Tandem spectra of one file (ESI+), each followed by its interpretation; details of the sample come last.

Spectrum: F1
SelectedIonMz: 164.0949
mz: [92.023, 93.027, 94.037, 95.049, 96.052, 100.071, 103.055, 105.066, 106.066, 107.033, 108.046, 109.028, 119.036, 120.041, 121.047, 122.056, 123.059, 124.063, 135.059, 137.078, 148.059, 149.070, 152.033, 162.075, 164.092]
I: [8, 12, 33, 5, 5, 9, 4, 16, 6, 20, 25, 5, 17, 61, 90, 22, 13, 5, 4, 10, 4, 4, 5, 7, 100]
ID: Likely formula C7H9N5 ([M+H]+, ion C7H10N5+). It comes off at 189 s.

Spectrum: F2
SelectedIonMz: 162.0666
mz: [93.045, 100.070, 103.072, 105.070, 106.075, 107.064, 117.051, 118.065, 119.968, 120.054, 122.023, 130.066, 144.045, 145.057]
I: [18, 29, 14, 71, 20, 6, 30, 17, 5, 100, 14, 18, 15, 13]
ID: The ion is C8H8N3O+. This scan alone may not settle the call. Some main peaks are unassigned, so the spectrum may be mixed. It comes off at 233 s.

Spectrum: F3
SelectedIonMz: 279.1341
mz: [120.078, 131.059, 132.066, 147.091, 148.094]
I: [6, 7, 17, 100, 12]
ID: [M+H]+ of C14H18N2O4, probably alpha-ribazole, Cc1cc2ncn(C3OC(CO)C(O)C3O)c2cc1C. (p = 0.81). It comes off at 331 s.
Peaks: 131.059: C8H7N2+; 132.066: C5H10NO3+; 147.091: C9H11N2+ (*n1cnc2cc(C)c(C)cc21)
Candidates for C14H18N2O4 [M+H]+, with the chance of each: alpha-ribazole, Cc1cc2ncn(C3OC(CO)C(O)C3O)c2cc1C: 81%; something else: 19%

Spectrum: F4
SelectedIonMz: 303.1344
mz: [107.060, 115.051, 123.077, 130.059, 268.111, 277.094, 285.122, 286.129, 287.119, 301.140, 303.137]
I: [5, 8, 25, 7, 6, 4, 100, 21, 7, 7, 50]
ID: Likely formula C16H18N2O4 ([M+H]+, ion C16H19N2O4+). This scan alone may not settle the call. (p = 0.71). It comes off at 332 s.
Peaks: 107.060: C6H7N2+; 115.051: C4H7N2O2+; 123.077: C3H11N2O3+; 285.122: C16H17N2O3+ (loss of H2O)

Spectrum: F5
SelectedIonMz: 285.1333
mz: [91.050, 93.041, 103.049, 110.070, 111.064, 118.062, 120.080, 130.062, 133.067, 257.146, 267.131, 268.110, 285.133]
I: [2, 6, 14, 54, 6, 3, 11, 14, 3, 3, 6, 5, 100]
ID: Ion formula probably C15H17N4O2+. Likely class: Carboxylic acids and derivatives. (p = 0.86). It comes off at 259 s.
Peaks: 91.050: C2H7N2O2+; 103.049: C3H7N2O2+; 110.070: C5H8N3+; 118.062: C3H8N3O2+; 120.080: C8H10N+; 130.062: C4H8N3O2+; 285.133: C15H17N4O2+ precursor
Candidates, with the chance of each: Phe-his, NC(Cc1ccccc1)C(=O)NC(Cc1cnc[nH]1)C(=O)O as [M+H-H2O]+: 30%; CYCLO(-HIS-PHE), O=C1NC(Cc2cnc[nH]2)C(=O)NC1Cc1ccccc1 as [M+H]+: 30%; something else: 40%

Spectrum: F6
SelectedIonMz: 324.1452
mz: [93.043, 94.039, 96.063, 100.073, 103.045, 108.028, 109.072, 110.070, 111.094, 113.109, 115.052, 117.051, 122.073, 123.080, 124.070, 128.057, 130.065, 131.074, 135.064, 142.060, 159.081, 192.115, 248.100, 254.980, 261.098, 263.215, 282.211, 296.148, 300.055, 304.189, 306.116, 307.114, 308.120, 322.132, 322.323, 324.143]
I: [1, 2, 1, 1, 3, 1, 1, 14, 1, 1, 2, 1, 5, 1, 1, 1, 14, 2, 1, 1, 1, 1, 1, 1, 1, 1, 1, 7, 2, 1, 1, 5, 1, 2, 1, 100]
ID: Ion formula probably C17H18N5O2+. (p = 0.58). It comes off at 281 s.
Peaks: 93.043: C5H5N2+; 94.039: C4H4N3+; 110.070: C5H8N3+; 115.052: C9H7+; 123.080: C8H11O+; 130.065: C9H8N+; 135.064: C6H7N4+; 142.060: C5H8N3O2+; 159.081: C11H11O+; 296.148: C16H18N5O+ (loss of CO); 324.143: C17H18N5O2+ precursor

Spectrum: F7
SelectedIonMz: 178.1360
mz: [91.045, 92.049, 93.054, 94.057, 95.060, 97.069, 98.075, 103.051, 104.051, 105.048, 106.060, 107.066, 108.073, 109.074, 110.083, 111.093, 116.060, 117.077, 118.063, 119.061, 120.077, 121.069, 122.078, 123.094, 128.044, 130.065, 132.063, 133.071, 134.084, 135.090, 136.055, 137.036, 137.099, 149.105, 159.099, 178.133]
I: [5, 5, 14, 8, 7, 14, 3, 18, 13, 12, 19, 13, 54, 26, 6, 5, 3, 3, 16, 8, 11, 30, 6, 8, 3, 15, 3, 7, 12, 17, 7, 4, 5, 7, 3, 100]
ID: Losses from the precursor: C3H9N to 119.061. Small ions: 111.093 C6H11N2+, 95.060 C5H7N2+. No formula scored well. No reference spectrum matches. It comes off at 283 s.

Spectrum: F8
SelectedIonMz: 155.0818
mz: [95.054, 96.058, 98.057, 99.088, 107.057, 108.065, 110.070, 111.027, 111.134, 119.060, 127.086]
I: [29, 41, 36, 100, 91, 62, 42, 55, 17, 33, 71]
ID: Ion formula probably C7H11N2O2+. Some main peaks are unassigned, so the spectrum may be mixed. It comes off at 182 s.

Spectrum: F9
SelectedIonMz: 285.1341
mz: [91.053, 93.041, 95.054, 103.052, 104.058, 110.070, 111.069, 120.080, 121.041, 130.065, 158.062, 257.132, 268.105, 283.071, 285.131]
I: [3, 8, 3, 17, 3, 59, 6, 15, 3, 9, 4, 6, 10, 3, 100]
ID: Ion formula probably C15H17N4O2+. (p = 0.86). It comes off at 265 s.
Peaks: 91.053: C7H7+; 110.070: C5H8N3+; 120.080: C8H10N+; 130.065: C9H8N+; 268.105: C15H14N3O2+ (loss of NH3); 285.131: C15H17N4O2+ precursor
Candidates, with the chance of each: Phe-his, NC(Cc1ccccc1)C(=O)NC(Cc1cnc[nH]1)C(=O)O as [M+H-H2O]+: 30%; CYCLO(-HIS-PHE), O=C1NC(Cc2cnc[nH]2)C(=O)NC1Cc1ccccc1 as [M+H]+: 30%; something else: 40%

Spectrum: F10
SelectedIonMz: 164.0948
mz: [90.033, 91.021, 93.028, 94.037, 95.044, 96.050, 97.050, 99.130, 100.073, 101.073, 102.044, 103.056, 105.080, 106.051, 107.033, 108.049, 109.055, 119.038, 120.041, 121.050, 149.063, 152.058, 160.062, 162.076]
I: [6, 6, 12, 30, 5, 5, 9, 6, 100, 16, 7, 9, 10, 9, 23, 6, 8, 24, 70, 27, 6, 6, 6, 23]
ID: [M+H]+ of C7H9N5; best candidate, uncertain: 6-dimethylaminopurine, CN(C)c1ncnc2nc[nH]c12. (p = 0.61). It comes off at 178 s.
Peaks: 107.033: C4H3N4+ (loss of C3H7N); 121.050: C5H5N4+ (loss of C2H5N)
Candidates for C7H9N5 [M+H]+, with the chance of each: 6-dimethylaminopurine, CN(C)c1ncnc2nc[nH]c12: 61%; something else: 39%

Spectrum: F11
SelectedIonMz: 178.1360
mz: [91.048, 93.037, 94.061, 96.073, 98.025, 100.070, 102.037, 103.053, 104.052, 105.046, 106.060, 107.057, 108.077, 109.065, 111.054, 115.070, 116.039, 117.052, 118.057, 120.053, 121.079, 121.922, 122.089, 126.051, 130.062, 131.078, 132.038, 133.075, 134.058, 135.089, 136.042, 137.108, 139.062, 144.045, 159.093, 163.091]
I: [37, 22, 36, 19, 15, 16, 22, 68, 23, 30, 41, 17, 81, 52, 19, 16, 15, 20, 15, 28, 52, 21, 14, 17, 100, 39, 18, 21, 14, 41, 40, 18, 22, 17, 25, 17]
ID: Small ions: 137.108 C8H13N2+. No formula scored well. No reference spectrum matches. It comes off at 269 s.

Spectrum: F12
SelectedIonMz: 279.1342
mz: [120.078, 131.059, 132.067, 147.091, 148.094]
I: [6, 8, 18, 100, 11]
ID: [M+H]+ of C14H18N2O4, probably alpha-ribazole, Cc1cc2ncn(C3OC(CO)C(O)C3O)c2cc1C. (p = 0.81). It comes off at 341 s.
Peaks: 131.059: C8H7N2+; 132.067: C5H10NO3+; 147.091: C9H11N2+ (*n1cnc2cc(C)c(C)cc21)
Candidates for C14H18N2O4 [M+H]+, with the chance of each: alpha-ribazole, Cc1cc2ncn(C3OC(CO)C(O)C3O)c2cc1C: 81%; something else: 19%

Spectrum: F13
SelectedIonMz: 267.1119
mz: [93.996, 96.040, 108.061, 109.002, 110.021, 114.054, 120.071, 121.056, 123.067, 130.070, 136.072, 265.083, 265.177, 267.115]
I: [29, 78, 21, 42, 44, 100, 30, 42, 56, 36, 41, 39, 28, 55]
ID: The ion is C16H15N2O2+. This ion alone may not settle the call. It comes off at 388 s.

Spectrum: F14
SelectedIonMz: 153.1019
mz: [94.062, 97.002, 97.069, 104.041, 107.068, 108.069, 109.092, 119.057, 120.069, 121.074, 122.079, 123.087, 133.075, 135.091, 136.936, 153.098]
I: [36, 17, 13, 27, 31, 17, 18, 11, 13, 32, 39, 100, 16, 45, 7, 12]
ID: Ion formula probably C8H13N2O+. Some main peaks are unassigned, so the spectrum may be mixed. It comes off at 307 s.

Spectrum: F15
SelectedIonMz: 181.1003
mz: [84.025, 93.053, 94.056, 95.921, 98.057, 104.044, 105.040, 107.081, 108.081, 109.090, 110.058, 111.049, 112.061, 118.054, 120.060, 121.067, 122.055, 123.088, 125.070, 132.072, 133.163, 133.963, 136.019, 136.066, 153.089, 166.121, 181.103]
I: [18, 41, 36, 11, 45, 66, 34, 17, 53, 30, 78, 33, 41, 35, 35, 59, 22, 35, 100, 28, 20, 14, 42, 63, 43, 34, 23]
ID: No formula scored well. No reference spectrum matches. It comes off at 204 s.

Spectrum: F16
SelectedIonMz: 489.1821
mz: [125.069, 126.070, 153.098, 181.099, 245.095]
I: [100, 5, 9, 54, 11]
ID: Ion formula probably C20H33N4O6S2+. (p = 0.81). It comes off at 220 s.
Peaks: 125.069: C6H9N2O+
Candidates for C10H16N2O3S [2M+H]+, with the chance of each: Cyclo(L-Pro-OMet), C[S+]([O-])CCC1NC(=O)C2CCCN2C1=O: 30%; something else: 70%

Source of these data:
Organism: Bacteria (unidentified marine isolate)
Acquired on: micrOTOF-Q II
Preparation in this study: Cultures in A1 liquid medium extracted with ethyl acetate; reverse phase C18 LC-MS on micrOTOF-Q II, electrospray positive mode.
Insecticidal activity class: C
Extract: ethyl acetate
Medium: A1 liquid medium
Material: bacterial culture extract
Method: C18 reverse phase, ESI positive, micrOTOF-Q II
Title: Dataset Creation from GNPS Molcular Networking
Tags: Marine, Bacteria
Accession: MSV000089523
